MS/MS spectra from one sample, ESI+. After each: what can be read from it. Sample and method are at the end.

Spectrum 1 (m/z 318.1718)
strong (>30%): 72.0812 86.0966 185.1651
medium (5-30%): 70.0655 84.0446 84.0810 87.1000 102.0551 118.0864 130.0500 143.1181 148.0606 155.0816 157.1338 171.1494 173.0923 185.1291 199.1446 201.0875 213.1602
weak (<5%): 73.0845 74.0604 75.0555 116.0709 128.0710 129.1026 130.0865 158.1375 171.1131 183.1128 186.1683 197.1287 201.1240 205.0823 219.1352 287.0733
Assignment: By mass alone: 130.0500 C5H8NO3+, 118.0864 C5H12NO2+, 102.0551 C4H8NO2+, 86.0966 C5H12N+, 84.0810 C5H10N+, 84.0446 C4H6NO+, 72.0812 C4H10N+, 70.0655 C4H8N+. Often a marker: 86.0966 (leucine or isoleucine immonium); isomers are possible. Retention time: 0.5 min.

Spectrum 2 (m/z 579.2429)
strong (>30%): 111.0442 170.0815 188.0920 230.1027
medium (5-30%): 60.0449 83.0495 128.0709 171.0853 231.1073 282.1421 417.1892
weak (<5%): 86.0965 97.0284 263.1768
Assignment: By mass alone: 170.0815 C8H12NO3+, 128.0709 C6H10NO2+, 111.0442 C6H7O2+, 83.0495 C5H7O+, 60.0449 C2H6NO+. Retention time: 0.6 min.

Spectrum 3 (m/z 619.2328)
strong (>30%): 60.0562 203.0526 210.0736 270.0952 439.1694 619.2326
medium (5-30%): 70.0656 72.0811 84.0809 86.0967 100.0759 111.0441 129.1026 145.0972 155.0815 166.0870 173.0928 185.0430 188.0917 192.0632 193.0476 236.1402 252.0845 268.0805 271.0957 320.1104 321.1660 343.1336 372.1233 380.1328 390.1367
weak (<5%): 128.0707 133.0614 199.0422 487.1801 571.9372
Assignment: Losses from the precursor: C6H12O6 to 439.1694. By mass alone: 166.0870 C9H12NO2+, 145.0972 C6H13N2O2+, 129.1026 C6H13N2O+, 100.0759 C5H10NO+, 86.0967 C5H12N+, 84.0809 C5H10N+, 72.0811 C4H10N+, 70.0656 C4H8N+. Often a marker: 86.0967 (leucine or isoleucine immonium); isomers are possible. Retention time: 0.6 min.

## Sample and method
Organism or sample type: Mus musculus
Instrument: Q Exactive
Sample metadata: method: C18 UHPLC, Q Exactive, positive mode; strain: C57BL/6N; material: feces
Study: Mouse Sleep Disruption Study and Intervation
